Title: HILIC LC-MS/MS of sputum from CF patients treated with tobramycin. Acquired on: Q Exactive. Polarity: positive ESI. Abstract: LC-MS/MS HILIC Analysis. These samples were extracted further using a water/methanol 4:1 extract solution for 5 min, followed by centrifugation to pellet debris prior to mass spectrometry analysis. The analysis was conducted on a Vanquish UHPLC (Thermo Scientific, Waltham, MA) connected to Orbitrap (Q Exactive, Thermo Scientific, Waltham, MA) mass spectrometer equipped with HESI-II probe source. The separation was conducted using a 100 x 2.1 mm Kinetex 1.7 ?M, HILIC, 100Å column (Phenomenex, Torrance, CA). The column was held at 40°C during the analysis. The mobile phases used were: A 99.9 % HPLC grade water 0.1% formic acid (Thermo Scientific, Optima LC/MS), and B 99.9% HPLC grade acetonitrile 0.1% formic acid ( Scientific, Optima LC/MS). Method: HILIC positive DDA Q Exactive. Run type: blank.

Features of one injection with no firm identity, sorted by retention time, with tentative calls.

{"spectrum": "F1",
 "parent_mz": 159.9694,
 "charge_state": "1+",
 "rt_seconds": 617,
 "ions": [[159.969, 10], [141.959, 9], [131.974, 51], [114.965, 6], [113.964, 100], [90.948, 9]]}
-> Reads as inorganic or metal-containing ion. Estimated probability 0.80.

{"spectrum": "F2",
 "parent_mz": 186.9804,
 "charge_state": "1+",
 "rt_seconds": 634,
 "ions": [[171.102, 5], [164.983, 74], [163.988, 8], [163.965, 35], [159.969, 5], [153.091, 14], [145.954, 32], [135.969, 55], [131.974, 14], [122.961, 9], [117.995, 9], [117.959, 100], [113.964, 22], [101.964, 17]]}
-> Reads as inorganic or metal-containing ion. Estimated probability 0.80.

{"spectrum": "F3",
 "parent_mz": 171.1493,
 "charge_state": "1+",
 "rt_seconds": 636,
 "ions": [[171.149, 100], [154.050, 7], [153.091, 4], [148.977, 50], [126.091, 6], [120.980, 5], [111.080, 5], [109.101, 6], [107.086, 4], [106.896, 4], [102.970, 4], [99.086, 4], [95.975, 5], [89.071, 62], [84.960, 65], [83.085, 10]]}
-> Ion formula C9H19N2O+; adduct and structure open. This scan alone may not settle the call.

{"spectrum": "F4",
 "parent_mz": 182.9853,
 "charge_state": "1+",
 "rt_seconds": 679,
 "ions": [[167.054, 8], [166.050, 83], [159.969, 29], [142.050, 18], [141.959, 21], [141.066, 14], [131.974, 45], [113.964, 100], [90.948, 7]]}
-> Reads as inorganic or metal-containing ion. This scan alone may not settle the call. Estimated probability 0.78.

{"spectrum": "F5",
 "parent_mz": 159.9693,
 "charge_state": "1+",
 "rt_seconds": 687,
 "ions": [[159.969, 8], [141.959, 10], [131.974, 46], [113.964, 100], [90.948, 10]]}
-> Reads as inorganic or metal-containing ion. Estimated probability 0.80.

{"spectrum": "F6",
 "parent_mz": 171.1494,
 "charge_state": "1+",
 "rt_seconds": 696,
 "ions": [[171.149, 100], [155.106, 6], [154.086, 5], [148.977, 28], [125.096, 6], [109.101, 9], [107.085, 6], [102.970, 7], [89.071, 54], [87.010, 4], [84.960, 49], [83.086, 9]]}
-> Fragment formulas: 89.071 C3H9N2O+, 83.086 C6H11+. Ion C9H19N2O+, likely [M+H]+ of C9H18N2O; structure open.

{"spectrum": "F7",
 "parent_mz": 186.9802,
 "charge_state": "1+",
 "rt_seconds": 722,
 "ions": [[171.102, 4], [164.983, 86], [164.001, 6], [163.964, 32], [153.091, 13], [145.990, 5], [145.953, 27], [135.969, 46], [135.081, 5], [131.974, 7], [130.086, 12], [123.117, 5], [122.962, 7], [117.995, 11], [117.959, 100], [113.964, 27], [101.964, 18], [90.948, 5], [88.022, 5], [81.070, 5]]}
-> Reads as inorganic or metal-containing ion. Estimated probability 0.80.

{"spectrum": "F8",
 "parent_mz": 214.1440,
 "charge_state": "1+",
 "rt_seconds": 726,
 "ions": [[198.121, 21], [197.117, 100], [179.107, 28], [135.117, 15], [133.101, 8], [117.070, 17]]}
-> Mass differences fit NH3 to 197.117, H2O + NH3 to 179.107. Assigned ions: 197.117 C11H17O3+, 179.107 C11H15O2+, 135.117 C10H15+, 117.070 C9H9+. Likely Loliolide, CC1(C)CC(O)CC2(C)OC(=O)C=C12 (C11H16O3, [M+NH4]+). Estimated probability 0.75.
Chance of each structure for C11H16O3 [M+NH4]+: 0.75 Loliolide, CC1(C)CC(O)CC2(C)OC(=O)C=C12 | 0.07 8-hydroxy-5,5-dimethyl-4-oxatricyclo[5.2.1.02,6]decan-3-one, CC1(C)OC(=O)C2C3CC(O)C(C3)C21 | 0.18 something else

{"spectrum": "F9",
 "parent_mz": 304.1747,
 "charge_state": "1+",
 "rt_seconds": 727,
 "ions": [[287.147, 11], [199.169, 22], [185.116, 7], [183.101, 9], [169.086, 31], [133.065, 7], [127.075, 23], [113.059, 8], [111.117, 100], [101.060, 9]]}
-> Tentative formulas, best first: C14H26NO6+ 0.81. Under C14H26NO6+: peaks explained: 199.169 C12H23O2+, 169.086 C9H13O3+, 127.075 C7H11O2+, 111.117 C8H15+. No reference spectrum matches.

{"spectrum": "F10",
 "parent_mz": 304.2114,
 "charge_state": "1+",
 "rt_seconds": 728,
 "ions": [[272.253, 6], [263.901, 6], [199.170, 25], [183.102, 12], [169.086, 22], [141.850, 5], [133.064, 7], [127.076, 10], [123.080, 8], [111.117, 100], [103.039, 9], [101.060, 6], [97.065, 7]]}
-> Tentative formulas, best first: C15H30NO5+ 0.55. Under C15H30NO5+: fragments: 199.170 C12H23O2+, 127.076 C7H11O2+, 111.117 C8H15+. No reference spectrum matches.

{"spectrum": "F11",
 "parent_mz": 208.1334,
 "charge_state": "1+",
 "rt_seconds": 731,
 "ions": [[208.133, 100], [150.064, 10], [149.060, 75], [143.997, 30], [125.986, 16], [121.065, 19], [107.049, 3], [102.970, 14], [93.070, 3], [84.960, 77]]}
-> Mass differences fit C3H9N to 149.060. Fragment formulas: 149.060 C9H9O2+, 121.065 C8H9O+, 107.049 C7H7O+. Ion formula C12H18NO2+; adduct and structure open.

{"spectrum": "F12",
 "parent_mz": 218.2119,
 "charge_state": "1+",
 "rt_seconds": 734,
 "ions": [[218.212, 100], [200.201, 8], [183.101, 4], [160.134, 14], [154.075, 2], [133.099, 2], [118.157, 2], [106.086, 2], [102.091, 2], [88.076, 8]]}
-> Mass differences fit H2O to 200.201. Tentative composition C12H28NO2+. This scan alone may not settle the call. Estimated probability 0.90.

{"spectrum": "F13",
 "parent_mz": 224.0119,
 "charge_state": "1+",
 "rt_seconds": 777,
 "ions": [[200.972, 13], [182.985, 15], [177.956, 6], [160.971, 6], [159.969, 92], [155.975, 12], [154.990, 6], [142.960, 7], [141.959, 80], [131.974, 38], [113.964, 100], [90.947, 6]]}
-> Reads as inorganic or metal-containing ion. Estimated probability 0.80.
